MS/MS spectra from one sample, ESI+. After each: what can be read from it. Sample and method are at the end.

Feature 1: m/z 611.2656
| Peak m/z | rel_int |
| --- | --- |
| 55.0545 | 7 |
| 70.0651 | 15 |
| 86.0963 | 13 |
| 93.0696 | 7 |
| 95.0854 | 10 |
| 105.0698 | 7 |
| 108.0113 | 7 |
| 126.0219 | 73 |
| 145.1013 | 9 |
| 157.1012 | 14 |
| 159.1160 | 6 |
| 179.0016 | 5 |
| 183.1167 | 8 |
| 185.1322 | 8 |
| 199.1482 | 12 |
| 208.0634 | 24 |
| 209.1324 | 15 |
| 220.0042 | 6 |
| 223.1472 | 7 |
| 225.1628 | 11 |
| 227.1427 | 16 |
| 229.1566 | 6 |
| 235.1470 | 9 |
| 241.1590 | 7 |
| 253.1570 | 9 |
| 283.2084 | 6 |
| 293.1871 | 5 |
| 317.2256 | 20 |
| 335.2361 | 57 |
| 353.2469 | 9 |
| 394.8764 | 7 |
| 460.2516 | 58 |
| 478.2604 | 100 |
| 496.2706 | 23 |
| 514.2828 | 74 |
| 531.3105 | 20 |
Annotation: Ion C26H47N2O10S2+, likely [M+NH4]+ of C26H43NO10S2; structure open. (p = 0.83). tR 4.8 min.
Candidates for C26H43NO10S2 [M+NH4]+, with the chance of each: CC(CCC(=O)NCCS(=O)(=O)O)C1CCC2C3C(=O)CC4CC(OS(=O)(=O)O)CCC4(C)C3CC(O)C12C (in silico) (0.06); CC(CCC(=O)NCCS(=O)(=O)O)C1CCC2C3C(OS(=O)(=O)O)CC4CC(=O)CCC4(C)C3CC(O)C12C (in silico) (0.04); other (0.90)
Peak assignments: 531.3105 = C26H47N2O7S+ (SO3 lost); 514.2828 = C26H44NO7S+ (H3NO3S lost); 283.2084 = C17H31OS+; 253.1570 = C10H25N2O3S+; 241.1590 = C17H21O+; 227.1427 = C16H19O+; 225.1628 = C17H21+; 208.0634 = C7H14NO4S+; 199.1482 = C15H19+; 185.1322 = C14H17+; 183.1167 = C14H15+; 159.1160 = C12H15+; 157.1012 = C12H13+; 145.1013 = C11H13+; 126.0219 = C2H8NO3S+; 108.0113 = C2H6NO2S+; 105.0698 = C8H9+; 95.0854 = C7H11+; 93.0696 = C7H9+; 86.0963 = C5H12N+; 70.0651 = C4H8N+; 55.0545 = C4H7+

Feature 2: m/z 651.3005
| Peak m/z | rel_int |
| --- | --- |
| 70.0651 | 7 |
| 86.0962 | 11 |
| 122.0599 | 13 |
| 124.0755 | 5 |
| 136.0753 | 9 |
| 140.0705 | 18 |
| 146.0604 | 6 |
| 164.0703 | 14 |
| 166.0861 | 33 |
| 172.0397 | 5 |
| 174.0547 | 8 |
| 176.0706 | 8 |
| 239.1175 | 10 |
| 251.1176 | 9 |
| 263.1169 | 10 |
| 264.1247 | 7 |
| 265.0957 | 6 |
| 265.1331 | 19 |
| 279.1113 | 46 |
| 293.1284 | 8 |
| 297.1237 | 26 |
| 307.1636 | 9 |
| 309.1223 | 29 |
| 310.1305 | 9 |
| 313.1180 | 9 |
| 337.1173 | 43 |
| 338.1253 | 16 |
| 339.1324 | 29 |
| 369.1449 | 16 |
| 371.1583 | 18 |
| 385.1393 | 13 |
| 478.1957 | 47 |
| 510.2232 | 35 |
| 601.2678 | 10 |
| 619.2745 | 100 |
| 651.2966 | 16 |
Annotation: Ion C34H43N4O9+, likely [M+H]+ of C34H42N4O9; structure open. Likely class: Tetrapyrroles and derivatives. (p = 0.80). tR 4.8 min.
Candidates for C34H42N4O9 [M+H]+, with the chance of each: COC(=O)C1C(=O)c2c([nH]c(CC3NC(=O)C(C)=C3CCO)c2C)C1c1[nH]c(CC2NC(=O)C(CCO)=C2C)c(C)c1CCC(=O)O (in silico) (0.06); COC(=O)C1C(=O)c2c([nH]c(Cc3[nH]c(C=O)c(C)c3CCO)c2C)C1c1[nH]c(CC2NC(=O)C(CO)C2C)c(C)c1CCC(=O)O (in silico) (0.04); other (0.90)
Peak assignments: 651.2966 = C34H43N4O9+ (precursor); 619.2745 = C33H39N4O8+ (CH4O lost); 510.2232 = C27H32N3O7+; 478.1957 = C26H28N3O6+; 385.1393 = C20H21N2O6+; 371.1583 = C20H23N2O5+; 369.1449 = C20H21N2O5+; 339.1324 = C19H19N2O4+; 338.1253 = C19H18N2O4+•; 337.1173 = C19H17N2O4+; 313.1180 = C17H17N2O4+; 309.1223 = C18H17N2O3+; 297.1237 = C17H17N2O3+; 293.1284 = C18H17N2O2+; 265.1331 = C17H17N2O+; 263.1169 = C17H15N2O+; 251.1176 = C16H15N2O+; 239.1175 = C15H15N2O+; 176.0706 = C10H10NO2+; 174.0547 = C10H8NO2+; 172.0397 = C10H6NO2+; 166.0861 = C9H12NO2+; 164.0703 = C9H10NO2+; 146.0604 = C9H8NO+; 140.0705 = C7H10NO2+; 136.0753 = C8H10NO+; 124.0755 = C7H10NO+; 122.0599 = C7H8NO+; 86.0962 = C5H12N+; 70.0651 = C4H8N+

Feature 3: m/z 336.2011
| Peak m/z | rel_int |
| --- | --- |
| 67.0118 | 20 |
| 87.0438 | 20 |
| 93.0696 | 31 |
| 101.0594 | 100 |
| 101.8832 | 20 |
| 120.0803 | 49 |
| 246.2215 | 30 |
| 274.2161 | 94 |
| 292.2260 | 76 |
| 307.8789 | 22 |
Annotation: Low-mass fragments fit 120.0803 C8H10N+, 101.0594 C5H9O2+, 93.0696 C7H9+, 87.0438 C4H7O2+. Often a marker: 120.0803 (phenylalanine immonium); isomers are possible. tR 4.8 min.

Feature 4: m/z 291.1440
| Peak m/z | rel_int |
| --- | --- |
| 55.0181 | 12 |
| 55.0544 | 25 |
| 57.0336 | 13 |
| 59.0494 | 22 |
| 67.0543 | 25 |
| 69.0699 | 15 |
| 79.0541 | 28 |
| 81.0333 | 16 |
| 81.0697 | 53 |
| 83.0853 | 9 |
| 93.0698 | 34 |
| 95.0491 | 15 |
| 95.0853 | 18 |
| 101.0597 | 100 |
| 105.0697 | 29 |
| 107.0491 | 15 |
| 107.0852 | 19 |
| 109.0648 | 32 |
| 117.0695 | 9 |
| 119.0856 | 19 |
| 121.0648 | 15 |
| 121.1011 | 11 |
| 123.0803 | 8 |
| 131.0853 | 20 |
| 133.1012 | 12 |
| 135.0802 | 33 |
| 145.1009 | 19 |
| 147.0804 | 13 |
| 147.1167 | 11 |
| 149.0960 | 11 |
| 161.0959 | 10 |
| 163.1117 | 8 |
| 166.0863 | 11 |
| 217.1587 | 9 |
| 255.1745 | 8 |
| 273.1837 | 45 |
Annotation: Low-mass fragments fit 166.0863 C9H12NO2+, 123.0803 C8H11O+, 121.1011 C9H13+, 109.0648 C7H9O+, 107.0852 C8H11+, 101.0597 C5H9O2+, 95.0853 C7H11+, 95.0491 C6H7O+, 93.0698 C7H9+, 83.0853 C6H11+, 81.0697 C6H9+, 81.0333 C5H5O+, 79.0541 C6H7+, 69.0699 C5H9+, 67.0543 C5H7+, 59.0494 C3H7O+, 57.0336 C3H5O+, 55.0544 C4H7+, 55.0181 C3H3O+. tR 4.8 min.

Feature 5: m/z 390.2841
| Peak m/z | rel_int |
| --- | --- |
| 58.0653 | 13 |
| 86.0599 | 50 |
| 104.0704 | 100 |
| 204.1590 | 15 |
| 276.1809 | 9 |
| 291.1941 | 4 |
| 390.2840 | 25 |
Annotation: Tentative composition C20H40NO6+. This scan alone may not settle the call. (p = 0.74). tR 4.8 min.
Peak assignments: 390.2840 = C20H40NO6+ (precursor); 276.1809 = C13H26NO5+; 204.1590 = C10H22NO3+; 104.0704 = C4H10NO2+; 86.0599 = C4H8NO+; 58.0653 = C3H8N+

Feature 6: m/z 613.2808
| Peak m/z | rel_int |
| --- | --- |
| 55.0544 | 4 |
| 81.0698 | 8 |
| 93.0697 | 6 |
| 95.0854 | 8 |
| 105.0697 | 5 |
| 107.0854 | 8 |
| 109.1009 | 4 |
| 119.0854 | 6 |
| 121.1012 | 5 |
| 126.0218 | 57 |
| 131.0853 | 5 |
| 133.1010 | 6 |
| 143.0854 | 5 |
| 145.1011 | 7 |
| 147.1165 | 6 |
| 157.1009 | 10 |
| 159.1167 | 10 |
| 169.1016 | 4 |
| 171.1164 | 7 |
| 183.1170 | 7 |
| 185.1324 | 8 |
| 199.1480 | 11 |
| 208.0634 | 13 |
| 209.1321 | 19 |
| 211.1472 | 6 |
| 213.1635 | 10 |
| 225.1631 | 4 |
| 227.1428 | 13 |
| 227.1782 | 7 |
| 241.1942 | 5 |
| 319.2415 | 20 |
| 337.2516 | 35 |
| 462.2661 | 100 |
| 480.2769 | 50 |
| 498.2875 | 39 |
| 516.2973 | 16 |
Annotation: Composition C26H49N2O10S2+; not identified further. Likely class: Steroids and steroid derivatives. (p = 0.97). tR 4.9 min.
Peak assignments: 516.2973 = C26H46NO7S+ (H3NO3S lost); 241.1942 = C18H25+; 227.1782 = C17H23+; 227.1428 = C16H19O+; 225.1631 = C17H21+; 213.1635 = C16H21+; 211.1472 = C16H19+; 208.0634 = C7H14NO4S+; 199.1480 = C15H19+; 185.1324 = C14H17+; 183.1170 = C14H15+; 171.1164 = C13H15+; 169.1016 = C13H13+; 159.1167 = C12H15+; 157.1009 = C12H13+; 147.1165 = C11H15+; 145.1011 = C11H13+; 143.0854 = C11H11+; 133.1010 = C10H13+; 131.0853 = C10H11+; 126.0218 = C2H8NO3S+; 121.1012 = C9H13+; 119.0854 = C9H11+; 109.1009 = C8H13+; 107.0854 = C8H11+; 105.0697 = C8H9+; 95.0854 = C7H11+; 93.0697 = C7H9+; 81.0698 = C6H9+; 55.0544 = C4H7+

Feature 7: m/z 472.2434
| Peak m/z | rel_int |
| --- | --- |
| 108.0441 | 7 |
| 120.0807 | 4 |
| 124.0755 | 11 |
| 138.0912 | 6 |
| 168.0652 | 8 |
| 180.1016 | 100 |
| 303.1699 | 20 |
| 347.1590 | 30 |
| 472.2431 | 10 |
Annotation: Tentative composition C25H34N3O6+. Another ion of the same compound would help confirm this. (p = 0.84). tR 4.9 min.
Peak assignments: 472.2431 = C25H34N3O6+ (precursor); 347.1590 = C18H23N2O5+; 303.1699 = C17H23N2O3+; 180.1016 = C10H14NO2+; 168.0652 = C8H10NO3+; 138.0912 = C8H12NO+; 124.0755 = C7H10NO+; 120.0807 = C8H10N+; 108.0441 = C6H6NO+

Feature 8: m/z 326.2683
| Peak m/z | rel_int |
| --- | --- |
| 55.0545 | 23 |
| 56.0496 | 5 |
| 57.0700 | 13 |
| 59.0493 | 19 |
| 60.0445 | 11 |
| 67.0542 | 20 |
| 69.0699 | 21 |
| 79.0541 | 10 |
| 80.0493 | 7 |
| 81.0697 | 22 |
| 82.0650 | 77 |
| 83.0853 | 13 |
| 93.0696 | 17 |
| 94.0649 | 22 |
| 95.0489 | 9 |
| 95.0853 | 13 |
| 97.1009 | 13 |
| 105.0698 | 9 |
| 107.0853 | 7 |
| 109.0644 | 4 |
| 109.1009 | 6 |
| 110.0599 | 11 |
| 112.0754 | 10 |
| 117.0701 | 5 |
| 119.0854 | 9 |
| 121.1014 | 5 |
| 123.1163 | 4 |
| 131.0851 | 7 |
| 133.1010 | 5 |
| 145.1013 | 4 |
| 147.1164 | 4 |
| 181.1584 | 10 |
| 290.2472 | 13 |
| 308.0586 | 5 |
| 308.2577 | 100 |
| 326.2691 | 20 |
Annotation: A weak lead: SPB 19:3;O3, C19H35NO3, [M+H]+. (p = 0.75). tR 4.9 min.
Peak assignments: 326.2691 = C19H36NO3+ (precursor); 308.2577 = C19H34NO2+ (H2O lost); 290.2472 = C19H32NO+ (2 H2O lost); 181.1584 = C12H21O+; 147.1164 = C11H15+; 145.1013 = C11H13+; 133.1010 = C10H13+; 131.0851 = C10H11+; 123.1163 = C9H15+; 121.1014 = C9H13+; 119.0854 = C9H11+; 117.0701 = C9H9+; 112.0754 = C6H10NO+; 110.0599 = C6H8NO+; 109.1009 = C8H13+; 109.0644 = C7H9O+; 107.0853 = C8H11+; 105.0698 = C8H9+; 97.1009 = C7H13+; 95.0853 = C7H11+; 95.0489 = C6H7O+; 94.0649 = C6H8N+; 93.0696 = C7H9+; 83.0853 = C6H11+; 82.0650 = C5H8N+; 81.0697 = C6H9+; 80.0493 = C5H6N+; 79.0541 = C6H7+; 69.0699 = C5H9+; 67.0542 = C5H7+; 60.0445 = C2H6NO+; 59.0493 = C3H7O+; 57.0700 = C4H9+; 56.0496 = C3H6N+; 55.0545 = C4H7+

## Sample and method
Source: Mus musculus
MS platform: Q Exactive
Study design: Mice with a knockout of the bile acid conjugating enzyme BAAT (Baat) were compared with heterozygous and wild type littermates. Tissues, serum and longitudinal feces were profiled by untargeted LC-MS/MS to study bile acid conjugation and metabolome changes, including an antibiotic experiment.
Run details: extract: 70% methanol; material: feces
Study: BAAT knockout mouse metabolome
Keywords: Mouse, bile acid, BAAT
